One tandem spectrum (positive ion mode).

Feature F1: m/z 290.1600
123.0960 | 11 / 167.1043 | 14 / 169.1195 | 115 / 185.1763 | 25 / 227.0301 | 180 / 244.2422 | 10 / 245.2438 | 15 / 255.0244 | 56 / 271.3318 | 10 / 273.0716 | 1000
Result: The ion is C13H24NO6+. This scan alone may not settle the call. Much of the strong signal is not assigned to this ion. Retention time: 36 s.

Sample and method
Instrument: LTQ Velos ETD
Method: LC-MS/MS lipidomics positive mode
Run type: pooled QC
Study: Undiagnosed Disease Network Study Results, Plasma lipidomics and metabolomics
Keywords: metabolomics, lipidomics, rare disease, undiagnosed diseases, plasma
